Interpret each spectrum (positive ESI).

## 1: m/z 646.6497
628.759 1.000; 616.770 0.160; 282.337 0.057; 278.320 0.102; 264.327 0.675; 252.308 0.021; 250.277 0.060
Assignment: Ion formula C43H84NO2+; adduct and structure open. This scan alone may not settle the call. Much of the strong signal is not assigned to this ion. Eluted at 66.5 min.

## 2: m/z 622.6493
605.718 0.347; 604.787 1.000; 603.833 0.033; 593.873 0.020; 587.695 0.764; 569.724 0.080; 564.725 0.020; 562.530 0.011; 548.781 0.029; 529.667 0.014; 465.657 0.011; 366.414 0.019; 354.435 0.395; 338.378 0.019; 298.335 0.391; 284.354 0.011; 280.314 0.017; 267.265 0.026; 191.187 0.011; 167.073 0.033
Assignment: Likely inorganic or metal-containing ion. (p = 0.65). Eluted at 66.6 min.

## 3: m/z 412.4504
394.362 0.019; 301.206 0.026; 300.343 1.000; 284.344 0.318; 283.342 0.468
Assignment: Ion formula C27H58NO+; adduct and structure open. This scan alone may not settle the call. Much of the strong signal is not assigned to this ion. Eluted at 66.9 min.

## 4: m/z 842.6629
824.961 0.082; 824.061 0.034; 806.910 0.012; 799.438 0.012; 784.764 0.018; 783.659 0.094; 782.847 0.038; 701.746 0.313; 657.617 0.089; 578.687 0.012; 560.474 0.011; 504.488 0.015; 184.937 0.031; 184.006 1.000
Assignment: Tentative composition C48H93NO8P+. (p = 0.51). Eluted at 67.0 min.
Peaks: m/z 657.617 C44H81O3+

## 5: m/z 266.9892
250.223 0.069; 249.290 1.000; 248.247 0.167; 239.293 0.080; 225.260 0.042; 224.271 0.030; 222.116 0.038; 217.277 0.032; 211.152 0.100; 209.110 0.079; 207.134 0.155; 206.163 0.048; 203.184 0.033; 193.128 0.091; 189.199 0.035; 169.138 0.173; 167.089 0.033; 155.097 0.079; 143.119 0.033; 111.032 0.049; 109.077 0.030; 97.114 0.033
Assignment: Likely inorganic or metal-containing ion. This scan alone may not settle the call. (p = 0.78). Eluted at 67.1 min.

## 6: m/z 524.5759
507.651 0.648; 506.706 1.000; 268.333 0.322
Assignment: Tentative composition C35H74NO+. This scan alone may not settle the call. Eluted at 67.1 min.

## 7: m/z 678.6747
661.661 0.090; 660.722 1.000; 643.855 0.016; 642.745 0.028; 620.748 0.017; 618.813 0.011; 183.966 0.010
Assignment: Tentative composition C44H88NO3+. This scan alone may not settle the call. Much of the strong signal is not assigned to this ion. Eluted at 67.2 min.

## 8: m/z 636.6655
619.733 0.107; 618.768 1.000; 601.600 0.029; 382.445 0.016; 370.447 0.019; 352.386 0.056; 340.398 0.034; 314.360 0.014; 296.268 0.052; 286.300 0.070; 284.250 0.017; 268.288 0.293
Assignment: Tentative composition C42H86NO2+. Much of the strong signal is not assigned to this ion. Eluted at 67.2 min.

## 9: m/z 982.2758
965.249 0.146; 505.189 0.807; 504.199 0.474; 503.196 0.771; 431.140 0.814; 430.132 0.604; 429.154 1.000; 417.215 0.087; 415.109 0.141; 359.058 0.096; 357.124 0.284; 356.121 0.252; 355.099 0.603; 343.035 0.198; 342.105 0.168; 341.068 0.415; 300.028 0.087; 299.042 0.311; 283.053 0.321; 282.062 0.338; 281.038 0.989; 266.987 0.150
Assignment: Likely siloxane background ion. This scan alone may not settle the call. (p = 0.93). Eluted at 67.5 min.

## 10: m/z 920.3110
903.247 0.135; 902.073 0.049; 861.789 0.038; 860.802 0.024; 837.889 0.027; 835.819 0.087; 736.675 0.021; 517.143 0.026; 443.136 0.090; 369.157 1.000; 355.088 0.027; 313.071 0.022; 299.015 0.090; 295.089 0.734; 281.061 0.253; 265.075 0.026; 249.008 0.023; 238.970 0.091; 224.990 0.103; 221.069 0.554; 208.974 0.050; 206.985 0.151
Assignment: Likely siloxane background ion. This scan alone may not settle the call. (p = 0.93). Eluted at 67.5 min.

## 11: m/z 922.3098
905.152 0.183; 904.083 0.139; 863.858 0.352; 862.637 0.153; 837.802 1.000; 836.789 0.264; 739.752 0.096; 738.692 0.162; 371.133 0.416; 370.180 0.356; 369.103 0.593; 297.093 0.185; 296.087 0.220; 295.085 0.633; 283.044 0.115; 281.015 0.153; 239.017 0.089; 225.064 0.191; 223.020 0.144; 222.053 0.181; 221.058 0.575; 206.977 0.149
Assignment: Likely siloxane background ion. This scan alone may not settle the call. (p = 0.93). Eluted at 67.6 min.

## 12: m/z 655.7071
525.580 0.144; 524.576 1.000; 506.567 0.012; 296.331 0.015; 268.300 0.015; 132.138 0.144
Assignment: Likely inorganic or metal-containing ion. (p = 0.80). Eluted at 67.7 min.

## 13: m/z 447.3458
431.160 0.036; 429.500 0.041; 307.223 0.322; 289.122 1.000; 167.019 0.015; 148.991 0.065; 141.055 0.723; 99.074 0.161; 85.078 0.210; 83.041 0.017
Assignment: Tentative composition C28H47O4+. This scan alone may not settle the call. Much of the strong signal is not assigned to this ion. Eluted at 67.8 min.

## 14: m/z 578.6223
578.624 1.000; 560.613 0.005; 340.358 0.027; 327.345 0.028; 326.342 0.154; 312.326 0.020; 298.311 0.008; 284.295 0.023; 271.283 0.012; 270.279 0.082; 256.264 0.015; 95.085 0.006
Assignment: [M+H]+ of C39H79NO; a weak lead is N-octadecylhenicosanamide, CCCCCCCCCCCCCCCCCCCCC(=O)NCCCCCCCCCCCCCCCCCC or something close to it. Class: Fatty Acyls. (p = 0.53). Eluted at 67.8 min.
Peaks: m/z 256.264 C16H34NO+ | m/z 270.279 C17H36NO+ | m/z 284.295 C18H38NO+ | m/z 298.311 C19H40NO+ | m/z 312.326 C20H42NO+ | m/z 326.342 C21H44NO+ | m/z 340.358 C22H46NO+ | m/z 578.624 C39H80NO+ (precursor)
Chance of each structure for C39H79NO [M+H]+: N-octadecylhenicosanamide, CCCCCCCCCCCCCCCCCCCCC(=O)NCCCCCCCCCCCCCCCCCC, p=0.24 | CCCCCCCCCCCCCCCCCCCCCC(=O)NCCCCCCCCCCCCCCCCC (in silico), p=0.03 | CCCCCCCCCCCCCCCCCCCCCCNC(=O)CCCCCCCCCCCCCCCC (in silico), p=0.03 | none of these, p=0.70

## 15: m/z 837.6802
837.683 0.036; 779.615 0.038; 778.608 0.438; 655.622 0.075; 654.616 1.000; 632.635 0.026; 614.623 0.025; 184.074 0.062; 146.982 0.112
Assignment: Likely the lipid SM 42:1;O2 (C47H95N2O6P, [M+Na]+). (p = 0.81). Eluted at 67.8 min.
Peaks: m/z 146.982 C2H5NaO4P+ | m/z 778.608 C44H86NNaO6P+ loss of C3H9N | m/z 837.683 C47H95N2NaO6P+ (precursor)

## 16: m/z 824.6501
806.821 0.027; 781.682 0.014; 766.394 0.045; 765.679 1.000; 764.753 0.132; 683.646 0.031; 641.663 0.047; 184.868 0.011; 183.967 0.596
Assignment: Tentative composition C48H91NO7P+. This scan alone may not settle the call. Eluted at 67.9 min.

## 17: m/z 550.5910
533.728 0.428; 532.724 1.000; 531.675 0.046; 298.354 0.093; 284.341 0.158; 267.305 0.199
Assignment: Ion formula C37H76NO+; adduct and structure open. This scan alone may not settle the call. Eluted at 67.9 min.

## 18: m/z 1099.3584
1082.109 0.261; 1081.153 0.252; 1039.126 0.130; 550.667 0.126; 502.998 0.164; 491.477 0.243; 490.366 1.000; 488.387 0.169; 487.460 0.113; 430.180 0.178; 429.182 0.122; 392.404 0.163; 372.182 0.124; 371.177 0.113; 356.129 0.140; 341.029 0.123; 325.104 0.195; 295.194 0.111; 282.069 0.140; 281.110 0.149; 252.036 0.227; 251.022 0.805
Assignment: Likely siloxane background ion. This scan alone may not settle the call. (p = 0.93). Eluted at 68.1 min.

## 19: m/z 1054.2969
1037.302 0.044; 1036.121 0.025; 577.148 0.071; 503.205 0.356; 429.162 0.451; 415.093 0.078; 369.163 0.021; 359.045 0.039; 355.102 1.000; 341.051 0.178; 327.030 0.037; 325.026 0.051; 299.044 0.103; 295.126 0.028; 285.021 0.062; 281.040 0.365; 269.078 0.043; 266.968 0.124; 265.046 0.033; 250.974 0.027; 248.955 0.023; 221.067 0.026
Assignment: Likely siloxane background ion. This scan alone may not settle the call. (p = 0.93). Eluted at 68.3 min.

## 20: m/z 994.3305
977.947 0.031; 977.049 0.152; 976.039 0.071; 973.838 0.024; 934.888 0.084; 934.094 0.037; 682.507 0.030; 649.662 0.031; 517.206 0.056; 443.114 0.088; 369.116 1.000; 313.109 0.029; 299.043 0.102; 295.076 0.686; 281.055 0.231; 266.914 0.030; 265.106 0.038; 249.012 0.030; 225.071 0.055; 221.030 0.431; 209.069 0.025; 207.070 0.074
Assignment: Likely siloxane background ion. This scan alone may not settle the call. (p = 0.93). Eluted at 68.3 min.

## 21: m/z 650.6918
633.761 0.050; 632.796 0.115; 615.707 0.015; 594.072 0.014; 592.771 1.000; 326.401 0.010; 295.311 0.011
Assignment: Likely inorganic or metal-containing ion. This scan alone may not settle the call. (p = 0.78). Eluted at 68.5 min.

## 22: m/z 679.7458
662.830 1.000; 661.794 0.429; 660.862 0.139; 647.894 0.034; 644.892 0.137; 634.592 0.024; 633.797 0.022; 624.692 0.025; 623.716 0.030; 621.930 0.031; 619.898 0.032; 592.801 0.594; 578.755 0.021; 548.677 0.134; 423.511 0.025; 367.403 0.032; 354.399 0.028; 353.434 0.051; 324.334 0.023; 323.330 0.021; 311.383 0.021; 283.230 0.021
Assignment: Likely inorganic or metal-containing ion. (p = 0.65). Eluted at 68.5 min.

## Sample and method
Sample origin: Homo sapiens
MS platform: LTQ Orbitrap Velos
Method: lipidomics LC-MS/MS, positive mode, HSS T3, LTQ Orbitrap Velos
Time: 36 h
Material: primary lung fibroblasts
Treatment: icMERS-CoV infection
Title: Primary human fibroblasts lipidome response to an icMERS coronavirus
